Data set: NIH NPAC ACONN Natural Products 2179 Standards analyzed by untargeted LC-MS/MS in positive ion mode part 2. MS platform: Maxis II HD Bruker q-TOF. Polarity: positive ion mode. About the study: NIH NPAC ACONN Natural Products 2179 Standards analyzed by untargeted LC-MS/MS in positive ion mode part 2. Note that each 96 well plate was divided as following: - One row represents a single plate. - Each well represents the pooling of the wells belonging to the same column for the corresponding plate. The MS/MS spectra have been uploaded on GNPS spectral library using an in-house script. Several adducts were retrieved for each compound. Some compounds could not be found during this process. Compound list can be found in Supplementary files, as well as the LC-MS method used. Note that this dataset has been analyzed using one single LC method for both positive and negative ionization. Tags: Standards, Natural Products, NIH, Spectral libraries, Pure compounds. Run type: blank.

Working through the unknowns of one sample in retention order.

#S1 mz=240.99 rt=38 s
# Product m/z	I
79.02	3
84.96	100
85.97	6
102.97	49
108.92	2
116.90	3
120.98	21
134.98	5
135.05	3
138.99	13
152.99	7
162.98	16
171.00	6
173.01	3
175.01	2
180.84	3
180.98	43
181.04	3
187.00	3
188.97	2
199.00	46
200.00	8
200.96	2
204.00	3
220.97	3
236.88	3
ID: Reads as inorganic or metal-containing ion. Estimated probability 0.80.

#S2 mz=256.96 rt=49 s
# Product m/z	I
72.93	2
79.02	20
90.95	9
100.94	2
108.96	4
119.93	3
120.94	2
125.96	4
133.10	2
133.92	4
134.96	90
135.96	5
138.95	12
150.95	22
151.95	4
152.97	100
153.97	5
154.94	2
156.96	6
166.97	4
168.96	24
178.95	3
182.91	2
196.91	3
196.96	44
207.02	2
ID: Reads as inorganic or metal-containing ion. Estimated probability 0.80.

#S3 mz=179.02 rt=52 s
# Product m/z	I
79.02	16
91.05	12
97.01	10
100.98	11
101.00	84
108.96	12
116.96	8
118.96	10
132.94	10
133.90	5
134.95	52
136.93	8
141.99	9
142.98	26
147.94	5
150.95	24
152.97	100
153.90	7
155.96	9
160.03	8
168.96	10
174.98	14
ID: Reads as inorganic or metal-containing ion. This scan alone may not settle the call. Estimated probability 0.61.

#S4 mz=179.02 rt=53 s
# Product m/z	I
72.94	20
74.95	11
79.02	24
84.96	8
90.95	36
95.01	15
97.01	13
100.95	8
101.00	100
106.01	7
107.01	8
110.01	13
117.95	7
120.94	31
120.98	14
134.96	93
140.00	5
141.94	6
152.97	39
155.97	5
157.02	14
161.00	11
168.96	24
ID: Reads as inorganic or metal-containing ion. This scan alone may not settle the call. Estimated probability 0.60.

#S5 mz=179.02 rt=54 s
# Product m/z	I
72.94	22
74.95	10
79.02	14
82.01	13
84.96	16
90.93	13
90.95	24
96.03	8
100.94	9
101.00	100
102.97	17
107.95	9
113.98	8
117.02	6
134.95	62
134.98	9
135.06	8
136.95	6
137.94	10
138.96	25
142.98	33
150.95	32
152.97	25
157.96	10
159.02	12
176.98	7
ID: Reads as inorganic or metal-containing ion. This scan alone may not settle the call. Estimated probability 0.64.

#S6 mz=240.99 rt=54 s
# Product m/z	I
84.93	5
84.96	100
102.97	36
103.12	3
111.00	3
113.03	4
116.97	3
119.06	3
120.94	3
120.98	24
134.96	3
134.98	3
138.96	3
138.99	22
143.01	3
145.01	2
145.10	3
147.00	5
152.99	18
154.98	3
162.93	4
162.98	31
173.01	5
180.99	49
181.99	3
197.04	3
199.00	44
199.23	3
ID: Reads as inorganic or metal-containing ion. Estimated probability 0.80.

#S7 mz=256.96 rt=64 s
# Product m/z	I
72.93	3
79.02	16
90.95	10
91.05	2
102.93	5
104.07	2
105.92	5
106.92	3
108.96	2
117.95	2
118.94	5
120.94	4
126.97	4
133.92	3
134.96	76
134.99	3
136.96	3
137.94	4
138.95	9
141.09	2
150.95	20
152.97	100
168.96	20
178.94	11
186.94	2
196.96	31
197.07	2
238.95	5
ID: Reads as inorganic or metal-containing ion. Estimated probability 0.80.

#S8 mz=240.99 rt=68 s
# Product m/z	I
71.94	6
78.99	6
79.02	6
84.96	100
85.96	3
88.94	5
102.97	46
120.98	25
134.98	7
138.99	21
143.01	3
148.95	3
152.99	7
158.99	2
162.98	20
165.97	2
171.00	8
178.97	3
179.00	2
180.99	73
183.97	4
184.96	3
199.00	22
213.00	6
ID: Reads as inorganic or metal-containing ion. Estimated probability 0.80.

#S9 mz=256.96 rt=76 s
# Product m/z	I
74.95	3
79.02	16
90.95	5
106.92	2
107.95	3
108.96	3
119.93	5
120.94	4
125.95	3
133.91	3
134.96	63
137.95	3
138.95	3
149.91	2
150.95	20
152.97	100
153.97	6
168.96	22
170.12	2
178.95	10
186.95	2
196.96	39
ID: Reads as inorganic or metal-containing ion. Estimated probability 0.80.

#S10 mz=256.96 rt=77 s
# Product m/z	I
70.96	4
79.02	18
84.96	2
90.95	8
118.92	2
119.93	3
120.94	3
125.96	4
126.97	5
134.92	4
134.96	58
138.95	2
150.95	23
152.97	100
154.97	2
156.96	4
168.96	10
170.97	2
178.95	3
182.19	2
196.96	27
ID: Reads as inorganic or metal-containing ion. Estimated probability 0.80.

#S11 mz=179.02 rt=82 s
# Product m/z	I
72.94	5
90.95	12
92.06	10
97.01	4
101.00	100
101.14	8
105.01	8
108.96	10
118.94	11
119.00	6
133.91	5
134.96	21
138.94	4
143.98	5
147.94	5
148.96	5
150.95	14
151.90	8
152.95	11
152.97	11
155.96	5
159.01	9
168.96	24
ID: Ion formula probably C4H12NaO2S2+. This scan alone may not settle the call.

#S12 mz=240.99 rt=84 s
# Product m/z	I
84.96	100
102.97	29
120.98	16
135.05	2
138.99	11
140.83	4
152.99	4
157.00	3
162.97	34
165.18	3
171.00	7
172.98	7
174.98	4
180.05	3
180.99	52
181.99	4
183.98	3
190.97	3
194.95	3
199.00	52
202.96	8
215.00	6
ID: Reads as inorganic or metal-containing ion. Estimated probability 0.80.

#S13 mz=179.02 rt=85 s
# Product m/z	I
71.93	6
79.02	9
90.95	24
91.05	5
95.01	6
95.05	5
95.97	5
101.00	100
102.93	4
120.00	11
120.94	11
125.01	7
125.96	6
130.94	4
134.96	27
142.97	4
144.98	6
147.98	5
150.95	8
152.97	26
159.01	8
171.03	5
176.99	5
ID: Ion formula probably C4H12NaO2S2+. This scan alone may not settle the call. Estimated probability 0.79.

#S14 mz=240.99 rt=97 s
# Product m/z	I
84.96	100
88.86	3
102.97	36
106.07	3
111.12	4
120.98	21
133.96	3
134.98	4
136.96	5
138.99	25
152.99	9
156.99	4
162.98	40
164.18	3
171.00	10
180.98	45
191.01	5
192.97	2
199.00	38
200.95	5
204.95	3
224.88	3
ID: Reads as inorganic or metal-containing ion. Estimated probability 0.80.

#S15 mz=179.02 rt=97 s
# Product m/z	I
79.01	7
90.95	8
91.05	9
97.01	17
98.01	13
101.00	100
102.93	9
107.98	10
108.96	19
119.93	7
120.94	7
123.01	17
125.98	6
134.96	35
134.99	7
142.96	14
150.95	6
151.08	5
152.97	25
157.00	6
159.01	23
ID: Ion formula probably C4H12NaO2S2+. This scan alone may not settle the call.

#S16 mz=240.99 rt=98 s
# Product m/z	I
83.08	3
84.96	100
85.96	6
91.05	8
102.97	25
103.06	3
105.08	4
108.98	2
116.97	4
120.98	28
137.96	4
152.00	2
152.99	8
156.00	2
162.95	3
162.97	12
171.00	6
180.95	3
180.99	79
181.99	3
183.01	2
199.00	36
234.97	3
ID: Reads as inorganic or metal-containing ion. This scan alone may not settle the call. Estimated probability 0.74.

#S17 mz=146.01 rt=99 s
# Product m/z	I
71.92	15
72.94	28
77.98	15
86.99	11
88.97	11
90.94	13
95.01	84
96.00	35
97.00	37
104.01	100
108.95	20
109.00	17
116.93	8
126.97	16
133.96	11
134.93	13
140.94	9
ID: Reads as inorganic or metal-containing ion. This scan alone may not settle the call. Estimated probability 0.68.

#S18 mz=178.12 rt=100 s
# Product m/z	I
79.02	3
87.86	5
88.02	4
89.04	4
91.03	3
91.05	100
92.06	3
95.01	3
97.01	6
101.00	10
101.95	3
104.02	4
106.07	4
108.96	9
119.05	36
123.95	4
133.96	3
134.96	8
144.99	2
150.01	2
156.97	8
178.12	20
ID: Composition C11H16NO+; not identified further. This scan alone may not settle the call. Estimated probability 0.92.

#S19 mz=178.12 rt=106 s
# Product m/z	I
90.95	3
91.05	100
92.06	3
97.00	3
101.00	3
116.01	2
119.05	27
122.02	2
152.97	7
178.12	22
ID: Ion formula probably C11H16NO+. This scan alone may not settle the call. Estimated probability 0.86.
